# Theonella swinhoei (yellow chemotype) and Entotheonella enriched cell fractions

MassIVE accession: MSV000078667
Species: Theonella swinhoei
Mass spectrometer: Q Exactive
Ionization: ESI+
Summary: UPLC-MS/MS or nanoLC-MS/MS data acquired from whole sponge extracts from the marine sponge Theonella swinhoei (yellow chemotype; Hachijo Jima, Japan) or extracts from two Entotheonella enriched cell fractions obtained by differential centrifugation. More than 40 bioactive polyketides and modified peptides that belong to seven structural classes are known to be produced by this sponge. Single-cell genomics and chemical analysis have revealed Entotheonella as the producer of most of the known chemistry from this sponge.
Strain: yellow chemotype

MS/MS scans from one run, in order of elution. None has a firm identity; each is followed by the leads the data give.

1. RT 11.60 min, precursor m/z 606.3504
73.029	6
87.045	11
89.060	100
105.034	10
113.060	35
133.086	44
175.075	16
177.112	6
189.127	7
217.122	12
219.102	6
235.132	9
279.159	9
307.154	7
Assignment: Fragments with one fitting formula: 89.060 C4H9O2+, 87.045 C4H7O2+, 73.029 C3H5O2+. Tentative formulas, best first: C29H52NO12+ 0.25. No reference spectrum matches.

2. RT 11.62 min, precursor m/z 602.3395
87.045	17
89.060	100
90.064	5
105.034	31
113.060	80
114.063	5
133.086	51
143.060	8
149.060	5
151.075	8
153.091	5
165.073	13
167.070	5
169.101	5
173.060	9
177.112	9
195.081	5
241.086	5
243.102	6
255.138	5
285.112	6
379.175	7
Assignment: Fragments with one fitting formula: 89.060 C4H9O2+, 87.045 C4H7O2+. Formula: undetermined. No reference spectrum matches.

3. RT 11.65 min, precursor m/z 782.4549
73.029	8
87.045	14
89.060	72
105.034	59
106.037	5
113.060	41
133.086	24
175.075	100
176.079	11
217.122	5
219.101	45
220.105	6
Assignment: Fragments with one fitting formula: 89.060 C4H9O2+, 87.045 C4H7O2+, 73.029 C3H5O2+. Formula: undetermined. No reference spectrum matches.

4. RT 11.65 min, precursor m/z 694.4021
73.029	7	C3H5O2+
87.045	15	C4H7O2+
89.060	100	C4H9O2+
105.034	15	C7H5O+
113.060	36	C6H9O2+
133.086	35
175.075	26	C11H11O2+
177.112	4	C8H17O4+
189.127	9	C13H17O+
217.122	14	C14H17O2+
219.101	10	C13H15O3+
235.132	8	C14H19O3+
239.127	4	C13H19O4+
279.159	10	C16H23O4+
307.153	7	C17H23O5+
Assignment: Ion formula probably C33H60NO14+. The call may need more than this one scan.

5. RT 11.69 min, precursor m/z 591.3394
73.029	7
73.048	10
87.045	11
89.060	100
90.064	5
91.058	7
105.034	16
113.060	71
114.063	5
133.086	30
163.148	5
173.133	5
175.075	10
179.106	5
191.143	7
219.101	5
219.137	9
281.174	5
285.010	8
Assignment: Fragments with one fitting formula: 89.060 C4H9O2+, 87.045 C4H7O2+, 73.029 C3H5O2+. Tentative formulas, best first: C29H51O12+ 0.14. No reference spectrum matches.

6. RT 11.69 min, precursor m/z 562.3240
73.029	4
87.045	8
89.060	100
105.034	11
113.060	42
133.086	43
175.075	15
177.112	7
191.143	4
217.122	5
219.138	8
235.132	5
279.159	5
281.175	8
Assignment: Fragments with one fitting formula: 89.060 C4H9O2+, 87.045 C4H7O2+. Tentative formulas, best first: C27H48NO11+ 0.32. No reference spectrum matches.

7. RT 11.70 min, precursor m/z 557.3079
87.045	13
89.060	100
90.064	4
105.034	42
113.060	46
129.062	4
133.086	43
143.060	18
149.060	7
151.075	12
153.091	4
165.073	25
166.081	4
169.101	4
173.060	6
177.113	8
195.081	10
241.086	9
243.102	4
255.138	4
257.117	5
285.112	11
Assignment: Fragments with one fitting formula: 89.060 C4H9O2+, 87.045 C4H7O2+. Formula: undetermined. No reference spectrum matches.

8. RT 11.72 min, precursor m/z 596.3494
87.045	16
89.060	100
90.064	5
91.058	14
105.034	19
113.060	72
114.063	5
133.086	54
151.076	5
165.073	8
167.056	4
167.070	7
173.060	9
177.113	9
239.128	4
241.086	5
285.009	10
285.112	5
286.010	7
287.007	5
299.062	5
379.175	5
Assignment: Fragments with one fitting formula: 89.060 C4H9O2+, 87.045 C4H7O2+. Formula: undetermined. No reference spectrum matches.

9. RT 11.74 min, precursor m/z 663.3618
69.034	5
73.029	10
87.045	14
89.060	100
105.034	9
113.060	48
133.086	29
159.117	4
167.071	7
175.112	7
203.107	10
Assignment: Fragments with one fitting formula: 89.060 C4H9O2+, 87.045 C4H7O2+, 73.029 C3H5O2+. Tentative formulas, best first: C32H55O14+ 0.13. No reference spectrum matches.

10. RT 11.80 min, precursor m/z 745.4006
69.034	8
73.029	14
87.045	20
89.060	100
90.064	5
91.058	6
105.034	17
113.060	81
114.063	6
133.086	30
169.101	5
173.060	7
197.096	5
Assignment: Fragments with one fitting formula: 89.060 C4H9O2+, 87.045 C4H7O2+, 73.029 C3H5O2+. Tentative formulas, best first: C37H61O15+ 0.11. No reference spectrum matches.

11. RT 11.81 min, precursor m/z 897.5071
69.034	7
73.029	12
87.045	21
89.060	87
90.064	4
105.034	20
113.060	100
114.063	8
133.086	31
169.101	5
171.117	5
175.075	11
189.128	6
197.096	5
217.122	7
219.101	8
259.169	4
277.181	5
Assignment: Fragments with one fitting formula: 89.060 C4H9O2+, 87.045 C4H7O2+, 73.029 C3H5O2+. Formula: undetermined. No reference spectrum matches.

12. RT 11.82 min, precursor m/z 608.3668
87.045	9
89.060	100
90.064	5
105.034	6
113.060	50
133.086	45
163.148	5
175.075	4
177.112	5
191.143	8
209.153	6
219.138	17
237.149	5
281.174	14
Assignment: Fragments with one fitting formula: 89.060 C4H9O2+, 87.045 C4H7O2+. Tentative formulas, best first: C29H54NO12+ 0.18. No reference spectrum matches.

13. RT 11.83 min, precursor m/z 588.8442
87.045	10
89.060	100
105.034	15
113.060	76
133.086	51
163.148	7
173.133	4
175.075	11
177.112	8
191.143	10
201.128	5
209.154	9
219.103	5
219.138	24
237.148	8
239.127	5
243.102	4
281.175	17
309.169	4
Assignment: Fragments with one fitting formula: 89.060 C4H9O2+, 87.045 C4H7O2+. Formula: undetermined. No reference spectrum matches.

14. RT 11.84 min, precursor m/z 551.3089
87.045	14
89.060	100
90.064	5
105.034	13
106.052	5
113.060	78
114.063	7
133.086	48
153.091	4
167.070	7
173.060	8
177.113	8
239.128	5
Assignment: Fragments with one fitting formula: 89.060 C4H9O2+, 87.045 C4H7O2+. Formula: undetermined. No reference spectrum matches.

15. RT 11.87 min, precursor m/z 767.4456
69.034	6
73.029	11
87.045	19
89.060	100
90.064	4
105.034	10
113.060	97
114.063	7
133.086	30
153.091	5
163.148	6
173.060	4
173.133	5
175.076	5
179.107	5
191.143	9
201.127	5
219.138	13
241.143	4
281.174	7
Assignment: Fragments with one fitting formula: 89.060 C4H9O2+, 87.045 C4H7O2+, 73.029 C3H5O2+. Formula: undetermined. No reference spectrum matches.

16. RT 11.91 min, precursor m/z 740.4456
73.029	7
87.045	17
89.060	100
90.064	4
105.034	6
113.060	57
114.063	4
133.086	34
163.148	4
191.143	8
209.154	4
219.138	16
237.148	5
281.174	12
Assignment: Fragments with one fitting formula: 89.060 C4H9O2+, 87.045 C4H7O2+, 73.029 C3H5O2+. Tentative formulas, best first: C35H66NO15+ 0.18; C39H67NO10P+ 0.12. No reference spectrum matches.

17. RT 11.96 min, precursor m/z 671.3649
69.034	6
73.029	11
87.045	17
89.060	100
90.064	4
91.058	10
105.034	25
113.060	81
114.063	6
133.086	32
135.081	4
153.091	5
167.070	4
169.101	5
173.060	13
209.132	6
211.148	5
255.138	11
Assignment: Fragments with one fitting formula: 89.060 C4H9O2+, 87.045 C4H7O2+, 73.029 C3H5O2+. Tentative formulas, best first: C34H55O13+ 0.21. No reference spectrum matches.

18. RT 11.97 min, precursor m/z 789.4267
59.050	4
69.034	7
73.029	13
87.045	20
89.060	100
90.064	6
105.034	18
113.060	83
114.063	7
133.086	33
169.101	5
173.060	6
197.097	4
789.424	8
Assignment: Fragments with one fitting formula: 89.060 C4H9O2+, 87.045 C4H7O2+, 73.029 C3H5O2+. Formula: undetermined. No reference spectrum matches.

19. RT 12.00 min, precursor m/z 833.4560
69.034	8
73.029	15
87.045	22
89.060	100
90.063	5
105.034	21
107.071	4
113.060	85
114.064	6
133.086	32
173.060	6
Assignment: Fragments with one fitting formula: 89.060 C4H9O2+, 87.045 C4H7O2+, 73.029 C3H5O2+. Formula: undetermined. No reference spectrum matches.

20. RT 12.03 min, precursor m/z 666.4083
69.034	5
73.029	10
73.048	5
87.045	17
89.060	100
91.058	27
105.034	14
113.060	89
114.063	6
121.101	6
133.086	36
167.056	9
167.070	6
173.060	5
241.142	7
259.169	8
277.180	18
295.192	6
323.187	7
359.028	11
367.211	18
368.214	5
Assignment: Fragments with one fitting formula: 89.060 C4H9O2+, 87.045 C4H7O2+, 73.029 C3H5O2+. Formula: undetermined. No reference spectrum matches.

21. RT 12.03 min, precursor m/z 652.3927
69.034	5	C4H5O+
73.029	9	C3H5O2+
87.045	14	C4H7O2+
89.060	100	C4H9O2+
90.063	5
105.034	15	C7H5O+
113.060	76	C6H9O2+
114.063	6
133.086	38
151.112	5	C10H15O+
153.091	5	C9H13O2+
173.060	4
175.075	10	C11H11O2+
177.113	4	C8H17O4+
179.107	6	C11H15O2+
197.117	6	C11H17O3+
209.132	4	C16H17+
219.137	6	C14H19O2+
239.127	7	C13H19O4+
241.143	7	C13H21O4+
281.174	5	C16H25O4+
Assignment: Ion formula probably C31H58NO13+. The call may need more than this one scan.

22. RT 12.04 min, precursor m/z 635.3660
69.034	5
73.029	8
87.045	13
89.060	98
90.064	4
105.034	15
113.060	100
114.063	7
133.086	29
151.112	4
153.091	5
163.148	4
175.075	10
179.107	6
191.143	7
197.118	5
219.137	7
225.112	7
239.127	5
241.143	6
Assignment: Fragments with one fitting formula: 89.060 C4H9O2+, 87.045 C4H7O2+, 73.029 C3H5O2+. Tentative formulas, best first: C31H55O13+ 0.15. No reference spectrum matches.
